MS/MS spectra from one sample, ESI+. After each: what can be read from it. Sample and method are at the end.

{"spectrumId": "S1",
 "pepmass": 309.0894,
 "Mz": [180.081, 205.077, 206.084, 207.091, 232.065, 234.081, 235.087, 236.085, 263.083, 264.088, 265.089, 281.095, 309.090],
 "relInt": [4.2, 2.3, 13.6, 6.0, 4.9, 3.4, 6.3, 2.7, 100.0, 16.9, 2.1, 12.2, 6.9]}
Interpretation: [M+H]+ of C17H12N2O4, probably Flazin, O=C(O)c1cc2c([nH]c3ccccc32)c(-c2ccc(CO)o2)n1. Likely class: Harmala alkaloids. Eluted at 4.4 min.
Possible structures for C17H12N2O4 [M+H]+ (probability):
Flazin, O=C(O)c1cc2c([nH]c3ccccc32)c(-c2ccc(CO)o2)n1 0.81
not listed 0.19
Peak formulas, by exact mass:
m/z 309.090 C17H13N2O4+ precursor
m/z 281.095 C16H13N2O3+ loss of CO
m/z 263.083 C16H11N2O2+ loss of CH2O2
m/z 235.087 C15H11N2O+ loss of C2H2O3
m/z 207.091 C14H11N2+
m/z 180.081 C13H10N+

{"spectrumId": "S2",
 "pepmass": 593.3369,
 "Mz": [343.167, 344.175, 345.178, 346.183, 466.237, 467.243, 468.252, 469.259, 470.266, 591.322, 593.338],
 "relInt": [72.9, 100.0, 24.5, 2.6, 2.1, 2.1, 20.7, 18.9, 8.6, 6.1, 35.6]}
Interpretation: C33H45N4O6+; most likely C33H44N4O6 as [M+H]+. No structure assigned. Eluted at 4.4 min.
Possible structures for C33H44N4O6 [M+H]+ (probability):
CCC1=C(C)C(=O)NC1CC1=NC(=Cc2[nH]c(CC3NC(=O)C(CC)C3C)c(C)c2CCC(=O)O)C(CCC(=O)O)=C1C (in silico) 0.12
CCC=C(C)C(Cc1[nH]c(C=C2N=C(CC3NC(=O)C(C)=C3CC)C(C)=C2CCC(=O)O)c(CCC(=O)O)c1C)NC=O 0.04
not listed 0.84
Peak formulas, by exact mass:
m/z 593.338 C33H45N4O6+ precursor
m/z 469.259 C28H37O6+
m/z 344.175 C22H22N3O+

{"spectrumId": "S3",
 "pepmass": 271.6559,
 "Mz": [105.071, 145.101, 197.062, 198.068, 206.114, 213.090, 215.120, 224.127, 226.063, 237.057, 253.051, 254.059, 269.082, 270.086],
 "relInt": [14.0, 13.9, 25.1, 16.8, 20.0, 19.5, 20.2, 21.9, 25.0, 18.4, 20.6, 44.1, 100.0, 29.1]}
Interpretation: No confident formula. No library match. Eluted at 5.0 min.

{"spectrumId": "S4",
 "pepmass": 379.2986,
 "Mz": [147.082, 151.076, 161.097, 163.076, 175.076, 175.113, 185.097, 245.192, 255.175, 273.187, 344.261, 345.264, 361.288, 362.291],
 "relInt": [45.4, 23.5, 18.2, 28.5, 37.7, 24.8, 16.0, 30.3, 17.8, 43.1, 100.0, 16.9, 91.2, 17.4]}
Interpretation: C22H39N2O3+; most likely C22H38N2O3 as [M+H]+. No structure assigned. Eluted at 5.1 min.
Peak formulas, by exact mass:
m/z 361.288 C22H37N2O2+ loss of H2O
m/z 344.261 C22H34NO2+ loss of H2O + NH3
m/z 245.192 C17H25O+
m/z 185.097 C13H13O+
m/z 175.113 C12H15O+
m/z 175.076 C11H11O2+
m/z 163.076 C10H11O2+
m/z 161.097 C11H13O+
m/z 151.076 C9H11O2+
m/z 147.082 C10H11O+

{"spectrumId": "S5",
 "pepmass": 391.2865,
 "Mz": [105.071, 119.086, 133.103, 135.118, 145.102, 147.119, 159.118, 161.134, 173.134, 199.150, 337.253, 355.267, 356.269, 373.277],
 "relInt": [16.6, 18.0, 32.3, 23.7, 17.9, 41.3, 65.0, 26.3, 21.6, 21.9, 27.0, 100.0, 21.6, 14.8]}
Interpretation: C24H39O4+; most likely C24H38O4 as [M+H]+. No structure assigned. Likely class: Steroids and steroid derivatives. Eluted at 5.2 min.
Possible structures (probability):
CC(CCC(=O)O)C1CCC2C3CC(=O)C4CC(O)CCC4(C)C3CCC12C as [M+H]+ 0.16
3beta,7beta-Dihydroxychol-5-en-24-oic Acid, CC(CCC(=O)O)C1CCC2C3C(O)C=C4CC(O)CCC4(C)C3CCC12C as [M+H]+ 0.06
Muricholic acid, CC(CCC(=O)O)C1CCC2C3C(O)C(O)C4CC(O)CCC4(C)C3CCC12C as [M+H-H2O]+ 0.04
12alpha-hydroxy-3-oxo-5beta-cholan-24-oate, CC(CCC(=O)O)C1CCC2C3CCC4CC(=O)CCC4(C)C3CC(O)C12C as [M+H]+ 0.04
not listed 0.70
Peak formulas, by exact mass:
m/z 373.277 C24H37O3+ loss of H2O
m/z 337.253 C24H33O+ loss of 3 H2O
m/z 199.150 C15H19+
m/z 173.134 C13H17+
m/z 161.134 C12H17+
m/z 159.118 C12H15+
m/z 147.119 C11H15+
m/z 145.102 C11H13+
m/z 135.118 C10H15+
m/z 133.103 C10H13+
m/z 119.086 C9H11+
m/z 105.071 C8H9+

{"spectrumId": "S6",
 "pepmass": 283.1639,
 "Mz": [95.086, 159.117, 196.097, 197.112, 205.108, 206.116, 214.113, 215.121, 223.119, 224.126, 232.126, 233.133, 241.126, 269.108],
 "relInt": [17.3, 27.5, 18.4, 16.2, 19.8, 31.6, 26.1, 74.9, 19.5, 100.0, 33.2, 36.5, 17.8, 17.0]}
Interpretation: Small ions: 95.086 C7H11+. No confident formula. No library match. Eluted at 5.2 min.

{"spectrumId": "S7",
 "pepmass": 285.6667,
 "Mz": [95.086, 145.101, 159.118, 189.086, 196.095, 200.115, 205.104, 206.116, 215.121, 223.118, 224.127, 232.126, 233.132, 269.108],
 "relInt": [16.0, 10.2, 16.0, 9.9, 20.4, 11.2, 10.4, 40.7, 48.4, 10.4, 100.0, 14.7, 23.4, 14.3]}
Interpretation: No confident formula. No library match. Eluted at 5.2 min.

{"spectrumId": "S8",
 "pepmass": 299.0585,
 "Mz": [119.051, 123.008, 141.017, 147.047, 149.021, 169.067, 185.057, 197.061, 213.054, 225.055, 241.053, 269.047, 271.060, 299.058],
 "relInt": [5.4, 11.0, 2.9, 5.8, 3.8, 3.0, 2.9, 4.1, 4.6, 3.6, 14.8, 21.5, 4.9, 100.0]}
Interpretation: [M+H]+ of C16H10O6; best candidate, uncertain: Irilone, O=c1c(-c2ccc(O)cc2)coc2cc3c(c(O)c12)OCO3. Likely class: Isoflavonoids. Eluted at 5.3 min.
Possible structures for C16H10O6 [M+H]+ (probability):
Irilone, O=c1c(-c2ccc(O)cc2)coc2cc3c(c(O)c12)OCO3 0.64
8,9-dihydroxy-7-phenyl-[1,3]dioxolo[4,5-g]chromen-6-one, O=c1oc2cc3c(c(O)c2c(O)c1-c1ccccc1)OCO3 0.03
not listed 0.33
Peak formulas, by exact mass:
m/z 299.058 C16H11O6+ precursor
m/z 271.060 C15H11O5+ loss of CO
m/z 269.047 C15H9O5+ loss of CH2O
m/z 225.055 C14H9O3+ loss of C2H2O3
m/z 213.054 C13H9O3+ loss of C3H2O3
m/z 197.061 C13H9O2+
m/z 149.021 C8H5O3+
m/z 141.017 C6H5O4+
m/z 119.051 C8H7O+

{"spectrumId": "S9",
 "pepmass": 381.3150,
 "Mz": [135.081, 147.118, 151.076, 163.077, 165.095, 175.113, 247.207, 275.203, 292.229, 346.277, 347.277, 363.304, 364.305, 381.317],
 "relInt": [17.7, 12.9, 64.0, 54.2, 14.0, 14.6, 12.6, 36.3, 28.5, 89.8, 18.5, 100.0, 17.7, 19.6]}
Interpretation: Tentative composition C22H41N2O3+. Eluted at 5.4 min.
Peak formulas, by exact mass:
m/z 363.304 C22H39N2O2+ loss of H2O
m/z 346.277 C22H36NO2+ loss of H2O + NH3
m/z 292.229 C18H30NO2+ loss of C4H11NO
m/z 247.207 C17H27O+
m/z 175.113 C12H15O+
m/z 163.077 C10H11O2+
m/z 151.076 C9H11O2+
m/z 147.118 C11H15+
m/z 135.081 C9H11O+

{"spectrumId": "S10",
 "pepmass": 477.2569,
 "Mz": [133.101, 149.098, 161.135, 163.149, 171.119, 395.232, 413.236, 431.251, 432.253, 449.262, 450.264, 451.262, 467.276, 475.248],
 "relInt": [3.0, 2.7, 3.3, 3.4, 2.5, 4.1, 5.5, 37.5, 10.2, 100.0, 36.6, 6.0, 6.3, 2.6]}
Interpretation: Precursor loses CO to 449.262, CH2O2 to 431.251. No confident formula. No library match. Eluted at 5.6 min.

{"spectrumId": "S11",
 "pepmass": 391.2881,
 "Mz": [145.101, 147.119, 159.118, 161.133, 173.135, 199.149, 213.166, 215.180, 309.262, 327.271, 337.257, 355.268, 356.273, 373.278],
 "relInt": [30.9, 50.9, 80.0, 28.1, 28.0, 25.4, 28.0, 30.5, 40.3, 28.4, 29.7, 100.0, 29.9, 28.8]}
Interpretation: C24H39O4+; most likely C24H38O4 as [M+H]+. No structure assigned. Likely class: Steroids and steroid derivatives. This scan alone may not settle the call. Eluted at 5.7 min.
Possible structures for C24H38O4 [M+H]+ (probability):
CC(CCC(=O)O)C1CCC2C3CC(=O)C4CC(O)CCC4(C)C3CCC12C 0.08
3beta,7beta-Dihydroxychol-5-en-24-oic Acid, CC(CCC(=O)O)C1CCC2C3C(O)C=C4CC(O)CCC4(C)C3CCC12C 0.05
not listed 0.87
Peak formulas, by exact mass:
m/z 373.278 C24H37O3+ loss of H2O
m/z 327.271 C23H35O+ loss of CH2O2 + H2O
m/z 215.180 C16H23+
m/z 213.166 C16H21+
m/z 199.149 C15H19+
m/z 161.133 C12H17+
m/z 159.118 C12H15+
m/z 145.101 C11H13+

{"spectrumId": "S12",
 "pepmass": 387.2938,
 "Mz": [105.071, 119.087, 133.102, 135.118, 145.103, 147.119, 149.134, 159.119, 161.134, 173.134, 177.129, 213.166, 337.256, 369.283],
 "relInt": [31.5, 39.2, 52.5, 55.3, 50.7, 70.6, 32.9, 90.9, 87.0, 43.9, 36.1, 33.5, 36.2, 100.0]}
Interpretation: Ion formula C25H39O3+; adduct and structure open. Likely class: Steroids and steroid derivatives. This scan alone may not settle the call. Eluted at 5.8 min.
Peak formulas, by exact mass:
m/z 337.256 C24H33O+ loss of CH6O2
m/z 213.166 C16H21+
m/z 177.129 C12H17O+
m/z 173.134 C13H17+
m/z 161.134 C12H17+
m/z 159.119 C12H15+
m/z 149.134 C11H17+
m/z 145.103 C11H13+
m/z 135.118 C10H15+
m/z 133.102 C10H13+
m/z 119.087 C9H11+
m/z 105.071 C8H9+

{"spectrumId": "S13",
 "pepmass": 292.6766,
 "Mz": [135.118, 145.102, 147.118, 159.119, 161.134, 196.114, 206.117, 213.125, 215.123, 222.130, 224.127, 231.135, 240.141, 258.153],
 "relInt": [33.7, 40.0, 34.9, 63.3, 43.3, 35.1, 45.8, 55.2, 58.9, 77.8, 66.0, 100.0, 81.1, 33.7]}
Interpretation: No confident formula. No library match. Eluted at 5.8 min.

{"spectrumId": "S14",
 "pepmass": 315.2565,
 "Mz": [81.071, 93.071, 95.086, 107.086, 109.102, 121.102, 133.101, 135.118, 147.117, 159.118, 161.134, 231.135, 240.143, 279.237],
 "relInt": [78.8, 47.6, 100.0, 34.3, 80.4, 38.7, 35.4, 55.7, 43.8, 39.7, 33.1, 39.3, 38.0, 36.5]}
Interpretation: C18H35O4+; most likely C18H34O4 as [M+H]+. No structure assigned. Eluted at 5.8 min.
Possible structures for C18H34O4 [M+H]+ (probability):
18-hydroxy-(9,10)-epoxy-octadecanoate, O=C(O)CCCCCCCC1OC1CCCCCCCCO 0.11
not listed 0.89
Peak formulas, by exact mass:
m/z 161.134 C12H17+
m/z 159.118 C12H15+
m/z 147.117 C11H15+
m/z 135.118 C10H15+
m/z 133.101 C10H13+
m/z 121.102 C9H13+
m/z 109.102 C8H13+
m/z 107.086 C8H11+
m/z 95.086 C7H11+
m/z 93.071 C7H9+
m/z 81.071 C6H9+

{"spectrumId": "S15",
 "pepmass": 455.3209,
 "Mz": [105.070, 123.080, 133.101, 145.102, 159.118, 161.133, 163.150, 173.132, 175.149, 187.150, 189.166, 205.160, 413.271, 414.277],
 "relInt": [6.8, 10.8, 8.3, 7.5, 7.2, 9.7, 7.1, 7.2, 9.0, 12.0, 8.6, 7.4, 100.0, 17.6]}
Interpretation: Tentative composition C29H43O4+. This scan alone may not settle the call. Eluted at 5.9 min.
Peak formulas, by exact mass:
m/z 413.271 C26H37O4+ loss of C3H6
m/z 205.160 C14H21O+
m/z 189.166 C14H21+
m/z 187.150 C14H19+
m/z 175.149 C13H19+
m/z 173.132 C13H17+
m/z 163.150 C12H19+
m/z 161.133 C12H17+
m/z 159.118 C12H15+
m/z 145.102 C11H13+
m/z 133.101 C10H13+
m/z 123.080 C8H11O+
m/z 105.070 C8H9+

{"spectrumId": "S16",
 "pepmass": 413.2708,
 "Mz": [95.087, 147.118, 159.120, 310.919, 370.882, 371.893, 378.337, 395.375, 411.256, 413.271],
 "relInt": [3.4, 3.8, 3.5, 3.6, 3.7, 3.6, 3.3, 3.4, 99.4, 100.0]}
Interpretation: Tentative composition C24H38NaO4+. This scan alone may not settle the call. Eluted at 6.0 min.

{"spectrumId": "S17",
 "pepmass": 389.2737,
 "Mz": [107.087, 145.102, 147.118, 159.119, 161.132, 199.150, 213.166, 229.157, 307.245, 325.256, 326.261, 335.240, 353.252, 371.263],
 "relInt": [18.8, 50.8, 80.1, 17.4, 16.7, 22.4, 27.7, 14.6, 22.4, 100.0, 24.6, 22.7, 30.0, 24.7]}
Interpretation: [M+H]+ of C24H36O4; best candidate, uncertain: 3,12-Diketocholanic acid, CC(CCC(=O)O)C1CCC2C3CCC4CC(=O)CCC4(C)C3CC(=O)C12C. Likely class: Steroids and steroid derivatives. Eluted at 6.0 min.
Possible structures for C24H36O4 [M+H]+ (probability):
3,12-Diketocholanic acid, CC(CCC(=O)O)C1CCC2C3CCC4CC(=O)CCC4(C)C3CC(=O)C12C 0.67
7,12-Dioxo-5beta-cholan-24-oic acid, CC(CCC(=O)O)C1CCC2C3C(=O)CC4CCCCC4(C)C3CC(=O)C12C 0.03
not listed 0.30
Peak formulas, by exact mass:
m/z 335.240 C24H31O+ loss of 3 H2O
m/z 325.256 C23H33O+ loss of CH2O2 + H2O
m/z 307.245 C23H31+ loss of CH6O4
m/z 229.157 C16H21O+
m/z 213.166 C16H21+
m/z 199.150 C15H19+
m/z 161.132 C12H17+
m/z 147.118 C11H15+
m/z 145.102 C11H13+
m/z 107.087 C8H11+

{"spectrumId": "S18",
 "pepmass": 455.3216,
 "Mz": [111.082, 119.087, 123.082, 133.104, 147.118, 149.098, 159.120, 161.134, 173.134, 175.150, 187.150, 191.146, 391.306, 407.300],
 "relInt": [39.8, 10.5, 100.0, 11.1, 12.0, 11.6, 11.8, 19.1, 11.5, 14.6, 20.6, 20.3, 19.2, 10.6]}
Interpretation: C29H43O4+; most likely C29H42O4 as [M+H]+. No structure assigned. Eluted at 6.5 min.
Peak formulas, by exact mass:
m/z 173.134 C13H17+
m/z 161.134 C12H17+
m/z 149.098 C10H13O+
m/z 147.118 C11H15+
m/z 123.082 C8H11O+
m/z 119.087 C9H11+
m/z 111.082 C7H11O+

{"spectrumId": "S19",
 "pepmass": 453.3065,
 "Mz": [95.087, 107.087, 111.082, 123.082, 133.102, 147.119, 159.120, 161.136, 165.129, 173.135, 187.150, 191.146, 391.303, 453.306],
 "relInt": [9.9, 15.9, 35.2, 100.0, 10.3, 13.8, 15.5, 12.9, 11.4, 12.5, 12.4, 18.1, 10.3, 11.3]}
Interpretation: C29H41O4+; most likely C29H40O4 as [M+H]+. No structure assigned. Eluted at 6.6 min.
Peak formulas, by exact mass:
m/z 391.303 C28H39O+ loss of CH2O3
m/z 187.150 C14H19+
m/z 173.135 C13H17+
m/z 165.129 C11H17O+
m/z 133.102 C10H13+
m/z 123.082 C8H11O+
m/z 107.087 C8H11+
m/z 95.087 C7H11+

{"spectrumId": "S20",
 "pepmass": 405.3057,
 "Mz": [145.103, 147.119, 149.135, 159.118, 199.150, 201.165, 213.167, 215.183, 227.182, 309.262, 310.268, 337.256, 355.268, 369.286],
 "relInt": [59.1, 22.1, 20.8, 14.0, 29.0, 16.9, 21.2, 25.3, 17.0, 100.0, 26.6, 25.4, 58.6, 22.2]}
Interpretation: Tentative composition C25H41O4+. This scan alone may not settle the call. Much of the strong signal is not assigned to this ion. Eluted at 6.9 min.

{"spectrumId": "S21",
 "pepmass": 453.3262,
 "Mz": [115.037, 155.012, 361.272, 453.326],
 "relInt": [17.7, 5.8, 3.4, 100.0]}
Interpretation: Tentative composition C26H45O6+. This scan alone may not settle the call. Eluted at 7.1 min.
Peak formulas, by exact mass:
m/z 361.272 C23H37O3+ loss of C3H8O3
m/z 115.037 C5H7O3+

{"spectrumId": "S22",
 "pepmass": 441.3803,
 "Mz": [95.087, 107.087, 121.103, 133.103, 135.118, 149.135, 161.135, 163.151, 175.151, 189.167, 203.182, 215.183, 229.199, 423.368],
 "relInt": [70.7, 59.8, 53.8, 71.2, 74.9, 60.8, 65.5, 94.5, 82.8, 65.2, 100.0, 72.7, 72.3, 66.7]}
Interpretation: Precursor loses H2O to 423.368. Small ions: 135.118 C10H15+, 121.103 C9H13+, 107.087 C8H11+, 95.087 C7H11+. No confident formula. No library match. Eluted at 7.5 min.

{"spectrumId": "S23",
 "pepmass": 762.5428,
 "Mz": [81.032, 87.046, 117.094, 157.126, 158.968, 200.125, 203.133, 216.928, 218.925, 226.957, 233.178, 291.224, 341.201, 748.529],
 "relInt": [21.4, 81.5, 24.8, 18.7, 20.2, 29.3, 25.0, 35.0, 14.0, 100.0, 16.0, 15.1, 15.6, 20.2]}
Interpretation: Small ions: 87.046 C4H7O2+. No confident formula. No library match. Eluted at 11.2 min.

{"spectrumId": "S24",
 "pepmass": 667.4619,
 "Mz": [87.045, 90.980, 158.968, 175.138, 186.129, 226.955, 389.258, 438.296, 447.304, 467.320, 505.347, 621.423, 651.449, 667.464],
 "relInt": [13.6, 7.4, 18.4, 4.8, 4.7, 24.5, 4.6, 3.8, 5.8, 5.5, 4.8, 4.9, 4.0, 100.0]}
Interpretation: Precursor loses C2H6O to 621.423. Small ions: 87.045 C4H7O2+. No confident formula. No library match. Eluted at 11.5 min.

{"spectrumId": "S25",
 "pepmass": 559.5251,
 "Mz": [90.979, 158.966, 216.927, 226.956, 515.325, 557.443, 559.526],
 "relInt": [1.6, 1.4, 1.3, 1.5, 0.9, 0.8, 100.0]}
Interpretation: Reads as inorganic or metal-containing ion. Eluted at 11.6 min.

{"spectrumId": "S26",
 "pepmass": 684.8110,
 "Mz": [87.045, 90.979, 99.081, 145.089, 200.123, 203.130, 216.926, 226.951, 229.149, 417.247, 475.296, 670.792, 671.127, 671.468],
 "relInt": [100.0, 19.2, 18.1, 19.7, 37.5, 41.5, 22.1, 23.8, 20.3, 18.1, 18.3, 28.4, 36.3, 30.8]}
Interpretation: Reads as inorganic or metal-containing ion. This scan alone may not settle the call. Eluted at 11.7 min.

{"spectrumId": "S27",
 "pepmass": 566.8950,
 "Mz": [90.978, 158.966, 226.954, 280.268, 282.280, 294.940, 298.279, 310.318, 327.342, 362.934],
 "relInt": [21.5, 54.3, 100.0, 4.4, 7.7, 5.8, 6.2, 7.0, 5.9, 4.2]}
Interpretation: Reads as inorganic or metal-containing ion. Eluted at 11.7 min.

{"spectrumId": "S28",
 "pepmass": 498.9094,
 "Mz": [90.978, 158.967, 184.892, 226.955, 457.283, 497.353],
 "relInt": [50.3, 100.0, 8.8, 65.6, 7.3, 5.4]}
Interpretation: Likely salt cluster ion: C7H3O10F6Na6+. Eluted at 11.8 min.

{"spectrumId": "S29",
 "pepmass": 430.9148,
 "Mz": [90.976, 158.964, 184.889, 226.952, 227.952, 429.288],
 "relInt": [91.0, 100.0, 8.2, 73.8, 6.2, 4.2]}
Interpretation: Reads as inorganic or metal-containing ion. Eluted at 12.2 min.

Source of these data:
Source: Mus musculus
Instrument: maXis
Preparation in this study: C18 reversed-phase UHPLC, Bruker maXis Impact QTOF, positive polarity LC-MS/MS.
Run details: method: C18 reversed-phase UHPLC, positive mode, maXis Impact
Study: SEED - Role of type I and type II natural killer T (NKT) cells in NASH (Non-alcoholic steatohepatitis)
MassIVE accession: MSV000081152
